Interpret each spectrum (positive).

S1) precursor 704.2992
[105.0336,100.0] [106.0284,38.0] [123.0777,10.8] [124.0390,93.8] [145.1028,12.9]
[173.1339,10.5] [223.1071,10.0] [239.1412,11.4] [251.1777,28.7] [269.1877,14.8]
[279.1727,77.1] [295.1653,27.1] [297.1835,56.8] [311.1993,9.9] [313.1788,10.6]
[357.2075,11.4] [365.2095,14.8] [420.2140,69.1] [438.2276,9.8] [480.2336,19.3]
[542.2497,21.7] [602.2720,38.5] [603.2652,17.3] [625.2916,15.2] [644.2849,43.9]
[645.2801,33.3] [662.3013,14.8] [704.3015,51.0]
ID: C39H46NO11+; most likely C39H45NO11 as [M+H]+. No structure assigned. It comes off at 7.2 min.
Fragment ions: m/z 105.0336 C7H5O+ | m/z 106.0284 C6H4NO+ | m/z 124.0390 C6H6NO2+ | m/z 173.1339 C13H17+ | m/z 239.1412 C17H19O+ | m/z 251.1777 C19H23+ | m/z 269.1877 C19H25O+ | m/z 279.1727 C20H23O+ | m/z 295.1653 C20H23O2+ | m/z 297.1835 C20H25O2+ | m/z 311.1993 C21H27O2+ | m/z 313.1788 C20H25O3+ | m/z 365.2095 C24H29O3+ | m/z 420.2140 C26H30NO4+ | m/z 480.2336 C28H34NO6+ | m/z 542.2497 C33H36NO6+ | m/z 602.2720 C35H40NO8+ | m/z 644.2849 C37H42NO9+ | m/z 662.3013 C37H44NO10+ | m/z 704.3015 C39H46NO11+ (precursor)

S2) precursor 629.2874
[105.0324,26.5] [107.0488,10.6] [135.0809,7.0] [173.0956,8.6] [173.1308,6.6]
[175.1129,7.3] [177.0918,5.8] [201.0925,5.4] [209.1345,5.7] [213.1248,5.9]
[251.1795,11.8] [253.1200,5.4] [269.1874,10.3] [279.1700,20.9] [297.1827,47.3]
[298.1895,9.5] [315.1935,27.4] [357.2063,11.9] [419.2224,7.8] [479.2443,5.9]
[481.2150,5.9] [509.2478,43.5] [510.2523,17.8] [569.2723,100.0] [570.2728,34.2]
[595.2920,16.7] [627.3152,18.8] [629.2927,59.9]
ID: C32H46NaO11+; most likely C32H46O11 as [M+Na]+. No structure assigned. A better scan would help confirm this. It comes off at 7.3 min.
Fragment ions: m/z 107.0488 C7H7O+ | m/z 135.0809 C9H11O+ | m/z 173.0956 C12H13O+ | m/z 175.1129 C12H15O+ | m/z 177.0918 C11H13O2+ | m/z 201.0925 C13H13O2+ | m/z 209.1345 C16H17+ | m/z 279.1700 C18H24NaO+ | m/z 481.2150 C26H34NaO7+ | m/z 629.2927 C32H46NaO11+ (precursor)

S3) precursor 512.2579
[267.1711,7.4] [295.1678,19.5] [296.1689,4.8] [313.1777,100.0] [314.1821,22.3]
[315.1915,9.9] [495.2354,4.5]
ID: Ranked ion formulas (unconfirmed): C28H38N3O4S+ 0.27; C24H38N3O9+ 0.26. It comes off at 7.3 min.

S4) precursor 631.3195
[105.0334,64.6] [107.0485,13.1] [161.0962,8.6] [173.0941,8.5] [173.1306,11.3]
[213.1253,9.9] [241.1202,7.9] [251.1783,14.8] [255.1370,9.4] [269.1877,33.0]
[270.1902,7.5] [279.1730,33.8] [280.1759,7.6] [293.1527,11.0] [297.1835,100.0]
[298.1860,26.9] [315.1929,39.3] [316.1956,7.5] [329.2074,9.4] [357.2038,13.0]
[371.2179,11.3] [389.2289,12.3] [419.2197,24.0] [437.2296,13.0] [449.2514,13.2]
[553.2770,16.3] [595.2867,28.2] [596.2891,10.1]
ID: Best ion formula, uncertain: C33H47N2O10+. Another ion of the same compound would help confirm this. It comes off at 7.3 min.
Fragment ions: m/z 105.0334 C7H5O+ | m/z 107.0485 C7H7O+ | m/z 161.0962 C11H13O+ | m/z 173.0941 C12H13O+ | m/z 173.1306 C13H17+ | m/z 251.1783 C19H23+ | m/z 255.1370 C17H19O2+ | m/z 293.1527 C20H21O2+

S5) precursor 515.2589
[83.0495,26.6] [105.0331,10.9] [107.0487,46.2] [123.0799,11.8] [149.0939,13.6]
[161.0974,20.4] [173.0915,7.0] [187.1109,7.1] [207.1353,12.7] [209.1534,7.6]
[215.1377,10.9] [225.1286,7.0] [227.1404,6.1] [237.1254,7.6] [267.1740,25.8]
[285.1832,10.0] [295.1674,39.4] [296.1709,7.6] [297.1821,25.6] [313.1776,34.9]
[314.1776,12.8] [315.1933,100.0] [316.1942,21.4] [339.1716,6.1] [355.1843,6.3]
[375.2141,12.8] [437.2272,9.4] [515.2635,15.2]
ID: Best ion formula, uncertain: C29H39O8+. A better scan would help confirm this. It comes off at 7.4 min.
Fragment ions: m/z 83.0495 C5H7O+ | m/z 105.0331 C7H5O+ | m/z 107.0487 C7H7O+ | m/z 123.0799 C8H11O+ | m/z 149.0939 C10H13O+ | m/z 161.0974 C11H13O+ | m/z 187.1109 C13H15O+ | m/z 207.1353 C13H19O2+ | m/z 209.1534 C13H21O2+ | m/z 225.1286 C16H17O+ | m/z 227.1404 C16H19O+ | m/z 237.1254 C17H17O+ | m/z 267.1740 C19H23O+ | m/z 285.1832 C19H25O2+ | m/z 295.1674 C20H23O2+ | m/z 297.1821 C20H25O2+ | m/z 313.1776 C20H25O3+ | m/z 315.1933 C20H27O3+ | m/z 375.2141 C22H31O5+ | m/z 437.2272 C27H33O5+ | m/z 515.2635 C29H39O8+ (precursor)

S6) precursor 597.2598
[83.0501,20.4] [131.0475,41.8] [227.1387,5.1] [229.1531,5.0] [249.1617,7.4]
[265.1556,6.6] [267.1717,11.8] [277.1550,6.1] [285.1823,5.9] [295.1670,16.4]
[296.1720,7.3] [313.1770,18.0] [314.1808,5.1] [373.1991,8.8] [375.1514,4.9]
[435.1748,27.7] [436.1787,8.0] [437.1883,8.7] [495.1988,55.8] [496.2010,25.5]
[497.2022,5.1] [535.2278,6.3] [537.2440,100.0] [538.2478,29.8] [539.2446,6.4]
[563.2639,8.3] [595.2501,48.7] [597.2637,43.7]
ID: C31H42NaO10+; most likely C31H42O10 as [M+Na]+. No structure assigned. Another ion of the same compound would help confirm this. It comes off at 7.4 min.
Fragment ions: m/z 83.0501 C5H7O+ | m/z 227.1387 C14H20NaO+ | m/z 229.1531 C14H22NaO+ | m/z 375.1514 C22H24NaO4+ | m/z 435.1748 C24H28NaO6+ | m/z 437.1883 C24H30NaO6+ | m/z 537.2440 C29H38NaO8+ | m/z 597.2637 C31H42NaO10+ (precursor)

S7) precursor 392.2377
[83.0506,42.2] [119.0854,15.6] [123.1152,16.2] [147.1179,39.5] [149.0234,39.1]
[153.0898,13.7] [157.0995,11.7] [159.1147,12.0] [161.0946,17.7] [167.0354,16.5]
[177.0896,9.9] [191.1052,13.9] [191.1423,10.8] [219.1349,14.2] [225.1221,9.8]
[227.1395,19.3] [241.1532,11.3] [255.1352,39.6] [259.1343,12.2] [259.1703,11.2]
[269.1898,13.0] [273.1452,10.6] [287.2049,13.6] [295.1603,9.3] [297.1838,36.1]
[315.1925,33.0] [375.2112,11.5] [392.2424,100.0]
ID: Ranked ion formulas (unconfirmed): C21H34N3O2S+ 0.15. Mass differences fit NH3 to 375.2112. Small ions: 83.0506 C5H7O+. It comes off at 7.5 min.

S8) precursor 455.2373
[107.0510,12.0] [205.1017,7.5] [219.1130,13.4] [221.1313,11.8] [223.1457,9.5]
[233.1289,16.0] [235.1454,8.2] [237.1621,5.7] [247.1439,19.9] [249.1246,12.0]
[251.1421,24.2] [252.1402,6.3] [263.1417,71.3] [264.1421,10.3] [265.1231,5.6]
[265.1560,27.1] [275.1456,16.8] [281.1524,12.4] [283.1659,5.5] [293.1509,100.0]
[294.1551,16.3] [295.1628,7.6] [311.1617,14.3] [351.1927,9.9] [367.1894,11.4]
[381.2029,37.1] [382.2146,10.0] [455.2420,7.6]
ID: Ranked ion formulas (unconfirmed): C26H35N2O3S+ 0.12. It comes off at 7.6 min.

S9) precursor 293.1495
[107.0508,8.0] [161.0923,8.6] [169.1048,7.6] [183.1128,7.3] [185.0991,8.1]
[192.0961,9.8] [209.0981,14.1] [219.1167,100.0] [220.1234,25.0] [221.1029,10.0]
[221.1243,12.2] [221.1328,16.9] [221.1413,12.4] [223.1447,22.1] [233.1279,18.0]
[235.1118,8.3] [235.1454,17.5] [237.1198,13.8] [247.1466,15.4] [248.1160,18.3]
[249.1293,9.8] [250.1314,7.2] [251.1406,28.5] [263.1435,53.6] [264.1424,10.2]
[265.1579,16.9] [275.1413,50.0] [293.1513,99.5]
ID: Mass differences fit C2H2O to 251.1406, C2H4O2 to 233.1279. It comes off at 7.6 min.

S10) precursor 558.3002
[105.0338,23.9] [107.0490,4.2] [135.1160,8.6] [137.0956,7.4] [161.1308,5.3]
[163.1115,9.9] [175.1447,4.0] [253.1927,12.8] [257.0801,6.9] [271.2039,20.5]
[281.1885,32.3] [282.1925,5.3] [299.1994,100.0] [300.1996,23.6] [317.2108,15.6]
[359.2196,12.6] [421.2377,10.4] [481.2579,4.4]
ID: C31H44NO8+; most likely C31H40O8 as [M+NH4]+. No structure assigned. It comes off at 7.7 min.
Fragment ions: m/z 105.0338 C7H5O+ | m/z 107.0490 C7H7O+ | m/z 135.1160 C10H15+ | m/z 137.0956 C9H13O+ | m/z 161.1308 C12H17+ | m/z 163.1115 C11H15O+ | m/z 253.1927 C19H25+ | m/z 257.0801 C15H13O4+ | m/z 271.2039 C19H27O+ | m/z 281.1885 C20H25O+ | m/z 299.1994 C20H27O2+ | m/z 317.2108 C20H29O3+ | m/z 359.2196 C22H31O4+ | m/z 421.2377 C27H33O4+ | m/z 481.2579 C29H37O6+

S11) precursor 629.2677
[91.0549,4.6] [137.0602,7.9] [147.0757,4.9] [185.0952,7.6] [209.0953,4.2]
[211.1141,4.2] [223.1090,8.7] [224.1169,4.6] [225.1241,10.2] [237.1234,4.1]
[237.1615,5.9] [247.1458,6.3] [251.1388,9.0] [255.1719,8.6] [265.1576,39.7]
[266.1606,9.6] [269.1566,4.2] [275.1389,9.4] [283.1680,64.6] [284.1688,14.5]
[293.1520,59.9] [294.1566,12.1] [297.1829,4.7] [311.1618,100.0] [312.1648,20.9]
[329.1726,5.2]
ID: Tentatively Resiniferatoxin, C=C(C)C12CC(C)C34OC(Cc5ccccc5)(OC1C3C=C(COC(=O)Cc1ccc(O)c(OC)c1)CC1(O)C(=O)C(C)=CC14)O2 or a related isomer (C37H40O9, [M+H]+). Class: Prenol lipids. It comes off at 7.8 min.
Possible structures (probability): 16% Resiniferatoxin, C=C(C)C12CC(C)C34OC(Cc5ccccc5)(OC1C3C=C(COC(=O)Cc1ccc(O)c(OC)c1)CC1(O)C(=O)C(C)=CC14)O2 as [M+H]+ | 10% C=C(C)C1(O)CC(C)C2(O)C(C=C(COC(=O)Cc3ccc(O)c(OC)c3)CC3(O)C(=O)C(C)=CC32)C1OC(=O)Cc1ccccc1 as [M+H-H2O]+ | 4% Proresiniferatoxin, C=C(C)C1(O)CC(C)C2(O)C(C=C(COC(=O)Cc3cc(O)cc(OC)c3)CC3(O)C(=O)C(C)=CC32)C1OC(=O)Cc1ccccc1 as [M+H-H2O]+ | 3% C=C(C)C1C(OC(=O)Cc2ccccc2)=CC(C)C2(O)C1C=C(COC(=O)Cc1ccc(O)c(OC)c1)CC1(O)C(=O)C(C)=CC12 as [M+H]+ | 67% none of these
Fragment ions: m/z 91.0549 C7H7+ | m/z 137.0602 C8H9O2+ | m/z 185.0952 C13H13O+ | m/z 209.0953 C15H13O+ | m/z 223.1090 C16H15O+ | m/z 237.1615 C18H21+ | m/z 247.1458 C19H19+ | m/z 255.1719 C18H23O+ | m/z 265.1576 C19H21O+ | m/z 269.1566 C11H25O7+ | m/z 283.1680 C19H23O2+ | m/z 293.1520 C20H21O2+ | m/z 297.1829 C20H25O2+ | m/z 311.1618 C20H23O3+ | m/z 329.1726 C20H25O4+

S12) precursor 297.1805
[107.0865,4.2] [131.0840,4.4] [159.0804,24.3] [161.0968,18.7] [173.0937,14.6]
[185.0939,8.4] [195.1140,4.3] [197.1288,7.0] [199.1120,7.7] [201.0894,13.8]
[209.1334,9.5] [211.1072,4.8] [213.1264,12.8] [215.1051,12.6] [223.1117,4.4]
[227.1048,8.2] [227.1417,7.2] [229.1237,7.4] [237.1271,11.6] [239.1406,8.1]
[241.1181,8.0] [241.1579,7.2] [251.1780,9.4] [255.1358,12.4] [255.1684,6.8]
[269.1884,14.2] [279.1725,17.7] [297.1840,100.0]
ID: Best ion formula, uncertain: C20H25O2+. It comes off at 7.8 min.
Fragment ions: m/z 107.0865 C8H11+ | m/z 131.0840 C10H11+ | m/z 159.0804 C11H11O+ | m/z 161.0968 C11H13O+ | m/z 173.0937 C12H13O+ | m/z 185.0939 C13H13O+ | m/z 199.1120 C14H15O+ | m/z 201.0894 C13H13O2+ | m/z 209.1334 C16H17+ | m/z 213.1264 C15H17O+ | m/z 215.1051 C14H15O2+ | m/z 223.1117 C16H15O+ | m/z 227.1048 C15H15O2+ | m/z 227.1417 C16H19O+ | m/z 229.1237 C15H17O2+ | m/z 237.1271 C17H17O+ | m/z 239.1406 C17H19O+ | m/z 241.1579 C17H21O+ | m/z 251.1780 C19H23+ | m/z 255.1358 C17H19O2+ | m/z 269.1884 C19H25O+ | m/z 279.1725 C20H23O+ | m/z 297.1840 C20H25O2+ (precursor)

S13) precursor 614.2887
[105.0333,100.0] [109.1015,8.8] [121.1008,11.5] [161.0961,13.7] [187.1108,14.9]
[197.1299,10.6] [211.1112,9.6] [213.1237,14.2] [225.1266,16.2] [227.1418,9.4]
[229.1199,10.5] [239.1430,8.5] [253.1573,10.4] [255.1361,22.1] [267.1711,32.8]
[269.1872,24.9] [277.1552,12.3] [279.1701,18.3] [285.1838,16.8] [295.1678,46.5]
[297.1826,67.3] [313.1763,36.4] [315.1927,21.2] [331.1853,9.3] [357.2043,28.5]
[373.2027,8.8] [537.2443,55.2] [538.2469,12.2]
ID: C33H44NO10+; most likely C33H40O10 as [M+NH4]+. No structure assigned. A better scan would help confirm this. It comes off at 7.8 min.
Fragment ions: m/z 105.0333 C7H5O+ | m/z 109.1015 C8H13+ | m/z 121.1008 C9H13+ | m/z 161.0961 C11H13O+ | m/z 187.1108 C13H15O+ | m/z 197.1299 C15H17+ | m/z 211.1112 C15H15O+ | m/z 225.1266 C16H17O+ | m/z 227.1418 C16H19O+ | m/z 229.1199 C15H17O2+ | m/z 239.1430 C17H19O+ | m/z 253.1573 C18H21O+ | m/z 255.1361 C17H19O2+ | m/z 267.1711 C19H23O+ | m/z 269.1872 C19H25O+ | m/z 277.1552 C20H21O+ | m/z 285.1838 C19H25O2+ | m/z 295.1678 C20H23O2+ | m/z 297.1826 C20H25O2+ | m/z 313.1763 C20H25O3+ | m/z 315.1927 C20H27O3+ | m/z 357.2043 C22H29O4+ | m/z 537.2443 C31H37O8+

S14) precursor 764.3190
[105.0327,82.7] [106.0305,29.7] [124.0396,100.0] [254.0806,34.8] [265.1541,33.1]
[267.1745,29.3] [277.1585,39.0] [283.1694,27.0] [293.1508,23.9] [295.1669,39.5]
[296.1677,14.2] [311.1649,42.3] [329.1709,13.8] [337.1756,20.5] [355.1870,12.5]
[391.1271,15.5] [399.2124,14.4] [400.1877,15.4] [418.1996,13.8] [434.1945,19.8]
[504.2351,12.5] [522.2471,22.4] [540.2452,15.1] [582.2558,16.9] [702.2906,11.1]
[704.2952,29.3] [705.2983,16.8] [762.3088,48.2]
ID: C39H51NNaO13+; most likely C39H51NO13 as [M+Na]+. No structure assigned. Another ion of the same compound would help confirm this. It comes off at 7.9 min.
Fragment ions: m/z 124.0396 C6H6NO2+ | m/z 265.1541 C17H22NaO+ | m/z 311.1649 C20H23O3+ | m/z 704.2952 C37H47NNaO11+

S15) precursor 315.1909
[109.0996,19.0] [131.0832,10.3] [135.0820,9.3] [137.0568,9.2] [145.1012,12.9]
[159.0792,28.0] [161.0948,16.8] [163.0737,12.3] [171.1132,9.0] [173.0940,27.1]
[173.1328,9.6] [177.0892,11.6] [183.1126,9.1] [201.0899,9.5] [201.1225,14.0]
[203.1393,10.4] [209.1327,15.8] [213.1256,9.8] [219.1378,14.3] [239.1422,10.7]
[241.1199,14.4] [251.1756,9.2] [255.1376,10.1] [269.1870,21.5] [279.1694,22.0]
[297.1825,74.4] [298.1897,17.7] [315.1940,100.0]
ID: Ranked ion formulas (unconfirmed): C15H27N2O5+ 0.88. If right, neutral C15H26N2O5, [M+H]+. If C15H27N2O5+: peaks explained: 297.1825 C15H25N2O4+, 279.1694 C15H23N2O3+, 269.1870 C14H25N2O3+, 251.1756 C14H23N2O2+, 241.1199 C11H17N2O4+, 219.1378 C14H19O2+, 203.1393 C9H19N2O3+, 201.1225 C9H17N2O3+, 201.0899 C13H13O2+, 183.1126 C9H15N2O2+, 173.1328 C13H17+, 173.0940 C12H13O+, 171.1132 C8H15N2O2+, 163.0737 C10H11O2+, 161.0948 C11H13O+, 159.0792 C11H11O+, 145.1012 C11H13+, 137.0568 C3H9N2O4+, 135.0820 C9H11O+, 109.0996 C8H13+. Mass differences fit H2O to 297.1825, 2 H2O to 279.1694, CH2O2 to 269.1870, CH2O2 + H2O to 251.1756. It comes off at 7.9 min.

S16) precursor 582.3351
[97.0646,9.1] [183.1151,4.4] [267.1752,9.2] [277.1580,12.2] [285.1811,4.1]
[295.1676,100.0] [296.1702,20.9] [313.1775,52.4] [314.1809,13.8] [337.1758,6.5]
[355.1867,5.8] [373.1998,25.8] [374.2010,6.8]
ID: C30H48NO10+; most likely C30H44O10 as [M+NH4]+. No structure assigned. It comes off at 7.9 min.
Fragment ions: m/z 97.0646 C6H9O+ | m/z 183.1151 C14H15+ | m/z 267.1752 C19H23O+ | m/z 277.1580 C20H21O+ | m/z 285.1811 C19H25O2+ | m/z 295.1676 C20H23O2+ | m/z 313.1775 C20H25O3+ | m/z 373.1998 C22H29O5+

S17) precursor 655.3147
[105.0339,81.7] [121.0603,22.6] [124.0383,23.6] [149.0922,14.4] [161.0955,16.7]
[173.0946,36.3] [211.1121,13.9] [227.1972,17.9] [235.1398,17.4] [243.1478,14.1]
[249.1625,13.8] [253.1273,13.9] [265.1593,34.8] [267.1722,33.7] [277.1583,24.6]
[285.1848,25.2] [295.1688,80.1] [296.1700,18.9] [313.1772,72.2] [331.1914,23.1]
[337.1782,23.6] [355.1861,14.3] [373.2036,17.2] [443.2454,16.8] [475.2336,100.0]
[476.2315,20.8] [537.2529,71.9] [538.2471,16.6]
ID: Best ion formula, uncertain: C35H47N2O10+. Another ion of the same compound would help confirm this. It comes off at 8.1 min.
Fragment ions: m/z 105.0339 C7H5O+ | m/z 121.0603 C3H9N2O3+ | m/z 124.0383 C6H6NO2+ | m/z 149.0922 C5H13N2O3+ | m/z 161.0955 C11H13O+ | m/z 173.0946 C12H13O+ | m/z 211.1121 C15H15O+ | m/z 243.1478 C15H19N2O+ | m/z 249.1625 C19H21+ | m/z 253.1273 C10H21O7+ | m/z 265.1593 C19H21O+ | m/z 277.1583 C20H21O+ | m/z 285.1848 C19H25O2+ | m/z 295.1688 C20H23O2+ | m/z 331.1914 C20H27O4+ | m/z 476.2315 C25H34NO8+ | m/z 538.2471 C30H36NO8+

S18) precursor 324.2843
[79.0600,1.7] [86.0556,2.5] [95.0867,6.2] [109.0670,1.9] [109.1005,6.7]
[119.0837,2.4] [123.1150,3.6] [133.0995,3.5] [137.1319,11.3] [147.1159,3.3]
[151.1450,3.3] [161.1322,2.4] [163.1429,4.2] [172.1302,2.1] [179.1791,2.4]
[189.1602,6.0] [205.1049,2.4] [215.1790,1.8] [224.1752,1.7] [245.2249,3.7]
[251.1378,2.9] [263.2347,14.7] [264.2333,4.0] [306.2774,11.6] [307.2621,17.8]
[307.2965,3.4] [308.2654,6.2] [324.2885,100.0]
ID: Small ions: 95.0867 C7H11+. It comes off at 8.2 min.

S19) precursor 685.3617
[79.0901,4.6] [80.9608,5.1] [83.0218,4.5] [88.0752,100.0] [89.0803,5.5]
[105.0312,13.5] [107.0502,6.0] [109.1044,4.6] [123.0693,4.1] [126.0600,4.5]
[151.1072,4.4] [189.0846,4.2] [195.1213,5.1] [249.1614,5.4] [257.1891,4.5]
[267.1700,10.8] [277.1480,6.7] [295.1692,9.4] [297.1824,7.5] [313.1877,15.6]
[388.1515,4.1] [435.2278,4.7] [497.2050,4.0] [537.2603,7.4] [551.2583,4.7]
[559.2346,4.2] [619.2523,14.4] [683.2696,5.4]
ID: Best ion formula, uncertain: C37H53N2O10+. Another ion of the same compound would help confirm this. It comes off at 8.2 min.
Fragment ions: m/z 88.0752 C4H10NO+ | m/z 105.0312 C2H5N2O3+ | m/z 107.0502 C7H7O+ | m/z 151.1072 C5H15N2O3+ | m/z 189.0846 C7H13N2O4+ | m/z 195.1213 C8H19O5+ | m/z 257.1891 C18H25O+ | m/z 267.1700 C14H23N2O3+ | m/z 295.1692 C20H23O2+

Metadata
Instrument: Maxis II q-TOF
Preparation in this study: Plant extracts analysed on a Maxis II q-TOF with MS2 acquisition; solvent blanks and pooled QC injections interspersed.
This injection: run type: pooled QC
Title: Various plant parts
MassIVE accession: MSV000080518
